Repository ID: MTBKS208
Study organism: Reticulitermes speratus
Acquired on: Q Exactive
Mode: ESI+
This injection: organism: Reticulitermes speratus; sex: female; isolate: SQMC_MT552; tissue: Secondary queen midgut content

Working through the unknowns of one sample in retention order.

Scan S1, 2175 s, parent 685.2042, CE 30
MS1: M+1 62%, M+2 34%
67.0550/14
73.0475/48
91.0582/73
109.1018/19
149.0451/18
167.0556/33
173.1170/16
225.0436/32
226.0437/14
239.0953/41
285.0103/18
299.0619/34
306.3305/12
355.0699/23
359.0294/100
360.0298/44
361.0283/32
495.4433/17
Likely siloxane background ion. Estimated probability 0.95.

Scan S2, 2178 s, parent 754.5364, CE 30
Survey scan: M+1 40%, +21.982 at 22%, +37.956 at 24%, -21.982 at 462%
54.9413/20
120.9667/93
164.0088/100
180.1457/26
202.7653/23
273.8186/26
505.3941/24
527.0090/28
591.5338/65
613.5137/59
Composition C40H78NNaO8P+; not identified further. This ion alone may not settle the call.

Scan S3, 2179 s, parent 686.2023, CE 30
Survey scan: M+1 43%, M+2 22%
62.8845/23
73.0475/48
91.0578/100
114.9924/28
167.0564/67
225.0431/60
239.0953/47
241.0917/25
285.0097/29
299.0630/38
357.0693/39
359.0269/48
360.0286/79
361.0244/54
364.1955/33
Likely siloxane background ion. Estimated probability 0.95.

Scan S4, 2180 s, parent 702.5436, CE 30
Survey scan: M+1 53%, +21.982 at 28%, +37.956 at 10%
57.0711/16
67.0547/25 C5H7+
69.0707/32 C5H9+
81.0701/30 C6H9+
83.0860/27 C6H11+
91.1145/20
95.0860/45 C7H11+
249.7753/21
311.2578/23
339.2898/100 C21H39O3+
340.2913/30
465.6566/21
526.2513/22
Ion formula probably C39H77NO7P+. Estimated probability 0.74.

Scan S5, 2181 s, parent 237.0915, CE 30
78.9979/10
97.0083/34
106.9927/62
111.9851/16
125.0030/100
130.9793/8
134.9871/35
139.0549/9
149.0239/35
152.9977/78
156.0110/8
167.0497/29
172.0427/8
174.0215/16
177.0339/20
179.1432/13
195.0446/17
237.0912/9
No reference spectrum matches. No confident formula. The spectrum may be mixed.

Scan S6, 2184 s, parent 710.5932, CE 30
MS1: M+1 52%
57.0708/16 C4H9+
67.0550/48 C5H7+
71.0862/24 C5H11+
81.0708/24 C6H9+
83.0864/19 C6H11+
95.0859/42 C7H11+
97.1017/23 C7H13+
109.1017/100 C8H13+
121.1016/14 C9H13+
173.1178/25 C9H17O3+
265.2535/13 C18H33O+
411.3118/49 C24H43O5+
439.3431/31 C26H47O5+
465.3584/13 C28H49O5+
493.3882/49
494.3929/24
521.4548/38
522.4582/19
Ion formula probably C42H80NO7+.

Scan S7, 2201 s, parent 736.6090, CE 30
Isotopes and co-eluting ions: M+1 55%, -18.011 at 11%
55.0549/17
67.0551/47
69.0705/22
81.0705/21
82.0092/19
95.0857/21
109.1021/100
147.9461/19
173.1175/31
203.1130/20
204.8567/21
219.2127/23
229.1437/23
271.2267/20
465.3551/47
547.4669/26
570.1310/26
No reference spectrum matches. No confident formula.

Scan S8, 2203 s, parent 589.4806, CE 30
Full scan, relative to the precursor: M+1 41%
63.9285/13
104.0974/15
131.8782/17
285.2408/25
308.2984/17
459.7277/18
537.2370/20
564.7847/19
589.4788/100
Composition C35H66NaO5+; not identified further. This ion alone may not settle the call.

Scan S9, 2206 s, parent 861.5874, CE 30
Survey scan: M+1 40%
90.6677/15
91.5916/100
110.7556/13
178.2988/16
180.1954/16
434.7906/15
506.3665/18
Ion formula probably C48H86KO10+. This ion alone may not settle the call. Some main peaks are unassigned, so the spectrum may be mixed.

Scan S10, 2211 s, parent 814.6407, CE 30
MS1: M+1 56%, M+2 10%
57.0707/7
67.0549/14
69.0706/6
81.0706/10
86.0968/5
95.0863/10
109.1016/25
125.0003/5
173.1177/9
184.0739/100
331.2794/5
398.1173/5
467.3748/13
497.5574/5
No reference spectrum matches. No confident formula.

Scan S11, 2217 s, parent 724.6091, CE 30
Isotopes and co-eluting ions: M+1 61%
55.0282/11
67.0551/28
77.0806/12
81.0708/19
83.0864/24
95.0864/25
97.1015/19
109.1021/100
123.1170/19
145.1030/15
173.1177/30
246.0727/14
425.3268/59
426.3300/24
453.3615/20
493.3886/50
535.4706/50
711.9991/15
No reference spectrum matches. No confident formula.

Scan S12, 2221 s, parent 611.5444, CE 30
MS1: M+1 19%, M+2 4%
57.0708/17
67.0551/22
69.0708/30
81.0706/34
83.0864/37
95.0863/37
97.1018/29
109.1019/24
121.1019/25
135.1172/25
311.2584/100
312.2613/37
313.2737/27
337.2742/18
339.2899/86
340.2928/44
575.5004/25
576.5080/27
Ion formula probably C37H72NO5+.

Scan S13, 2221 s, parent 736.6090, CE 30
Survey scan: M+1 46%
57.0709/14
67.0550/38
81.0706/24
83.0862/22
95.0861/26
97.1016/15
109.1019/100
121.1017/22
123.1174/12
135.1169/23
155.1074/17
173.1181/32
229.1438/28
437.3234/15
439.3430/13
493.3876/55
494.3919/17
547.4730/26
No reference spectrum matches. No confident formula.

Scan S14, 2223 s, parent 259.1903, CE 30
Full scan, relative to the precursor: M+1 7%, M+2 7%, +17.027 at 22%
57.0708/20 C4H9+
101.0604/63 C5H9O2+
111.0446/68 C6H7O2+
113.0607/12 C6H9O2+
117.0228/9
122.9252/17
129.0552/100 C6H9O3+
133.9502/7
135.0332/21
147.0654/64 C6H11O4+
158.0492/7
171.1020/15 C9H15O3+ loss of C5H12O
174.9854/34
177.0803/13
185.1175/19 C10H17O3+ loss of C4H10O
195.0907/7
217.0322/6
238.1296/6
[M+H]+ of C14H26O4; best candidate, uncertain: dibutyladipate, CCCCOC(=O)CCCCC(=O)OCCCC. Estimated probability 0.54.
Possible structures for C14H26O4 [M+H]+ (probability): dibutyladipate, CCCCOC(=O)CCCCC(=O)OCCCC: 54%; Diisobutyl adipate, CC(C)COC(=O)CCCCC(=O)OCC(C)C: 19%; none of these: 27%

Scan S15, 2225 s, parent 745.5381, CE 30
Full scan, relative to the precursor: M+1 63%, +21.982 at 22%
57.0707/24 C4H9+
95.0860/51 C7H11+
97.1017/28 C7H13+
109.1016/25 C8H13+
111.1176/18 C8H15+
203.2476/21
242.8865/17
504.6507/21
541.8616/20
597.5894/22
605.5523/100 C39H73O4+
Ion formula probably C41H78O9P+.

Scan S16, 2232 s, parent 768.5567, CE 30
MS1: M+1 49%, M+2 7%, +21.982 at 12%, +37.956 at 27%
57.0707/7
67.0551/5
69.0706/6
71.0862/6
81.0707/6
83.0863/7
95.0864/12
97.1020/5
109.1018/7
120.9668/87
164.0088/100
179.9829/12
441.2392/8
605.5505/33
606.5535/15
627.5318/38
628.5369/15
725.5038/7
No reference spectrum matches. No confident formula.

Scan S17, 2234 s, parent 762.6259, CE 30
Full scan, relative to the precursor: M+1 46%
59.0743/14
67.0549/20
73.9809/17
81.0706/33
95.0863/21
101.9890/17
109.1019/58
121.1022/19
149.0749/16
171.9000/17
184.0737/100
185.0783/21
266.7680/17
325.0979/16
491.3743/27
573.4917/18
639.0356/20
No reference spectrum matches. No confident formula.

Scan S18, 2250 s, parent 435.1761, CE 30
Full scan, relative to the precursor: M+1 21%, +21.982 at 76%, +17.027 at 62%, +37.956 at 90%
57.0344/31 C3H5O+
75.0448/63 C3H7O2+
80.0903/17
93.0553/100 C3H9O3+
132.0445/69 C8H6NO+
150.0558/26 C8H8NO2+
175.1226/17 C11H15N2+
Ion formula probably C21H27N2O8+. Estimated probability 0.63.
Possible structures for C21H26N2O8 [M+H]+ (probability): O=C(Nc1ccc(Cc2ccc(NC(=O)OCC(O)CO)cc2)cc1)OCC(O)CO (in silico): 18%; none of these: 82%

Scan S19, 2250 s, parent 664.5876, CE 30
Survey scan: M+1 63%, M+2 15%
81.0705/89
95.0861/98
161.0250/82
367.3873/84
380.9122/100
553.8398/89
Ion formula probably C41H78NO5+. Some main peaks are unassigned, so the spectrum may be mixed.

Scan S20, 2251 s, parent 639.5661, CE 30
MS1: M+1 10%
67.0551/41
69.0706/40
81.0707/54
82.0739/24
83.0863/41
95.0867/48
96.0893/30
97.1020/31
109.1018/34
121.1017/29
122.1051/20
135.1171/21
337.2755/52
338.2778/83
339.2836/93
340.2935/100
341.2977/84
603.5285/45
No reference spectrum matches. No confident formula.

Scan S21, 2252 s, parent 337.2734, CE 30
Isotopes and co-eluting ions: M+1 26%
67.0550/44 C5H7+
69.0707/37 C5H9+
81.0708/100 C6H9+
83.0865/44 C6H11+
90.9773/41
95.0862/90 C7H11+
97.1019/39 C7H13+
109.1019/57 C8H13+
111.1181/38 C8H15+
122.9252/32
127.0744/23
151.0730/33
163.1496/28 C12H19+
171.1391/28 C10H19O2+
234.9528/55
337.2742/93 C21H37O3+ precursor
Ion formula probably C21H37O3+. Estimated probability 0.85.

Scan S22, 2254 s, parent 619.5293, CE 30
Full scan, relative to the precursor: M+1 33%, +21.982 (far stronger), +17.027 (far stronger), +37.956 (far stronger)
67.0549/47 C5H7+
69.0705/57 C5H9+
81.0706/100 C6H9+
83.0863/52 C6H11+
95.0864/51 C7H11+
97.1020/53 C7H13+
109.1019/89 C8H13+
121.1021/37 C9H13+
123.1169/41 C9H15+
133.1025/36 C10H13+
147.8073/39
169.8469/33
254.8560/34
322.3032/32
337.2754/41 C21H37O3+
339.2902/67 C21H39O3+
454.4200/35
470.0842/38
Ion formula probably C39H71O5+. Estimated probability 0.74.

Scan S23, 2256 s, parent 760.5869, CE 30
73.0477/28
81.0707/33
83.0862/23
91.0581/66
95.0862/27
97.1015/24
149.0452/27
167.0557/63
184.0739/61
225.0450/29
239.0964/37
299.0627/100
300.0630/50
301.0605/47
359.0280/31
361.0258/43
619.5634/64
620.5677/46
Composition C42H83NO8P+; not identified further. The spectrum may be mixed.

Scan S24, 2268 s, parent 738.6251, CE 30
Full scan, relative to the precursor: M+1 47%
67.0550/40 C5H7+
69.0706/17 C5H9+
71.0862/12 C5H11+
81.0705/30 C6H9+
83.0861/15 C6H11+
95.0860/36 C7H11+
97.1016/19 C7H13+
109.1021/100 C8H13+
123.1171/14 C9H15+
125.1338/12 C9H17+
155.1072/15 C9H15O2+
173.1180/35 C9H17O3+
439.3416/64
467.3706/14
493.3907/36 C30H53O5+
494.3923/15
549.4924/44
662.9231/11
Ion formula probably C44H84NO7+.

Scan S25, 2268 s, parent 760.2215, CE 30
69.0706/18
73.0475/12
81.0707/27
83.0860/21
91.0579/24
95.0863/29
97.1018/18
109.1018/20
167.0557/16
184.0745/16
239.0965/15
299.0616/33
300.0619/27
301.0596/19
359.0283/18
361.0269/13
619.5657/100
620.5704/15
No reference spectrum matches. No confident formula. The spectrum may be mixed.
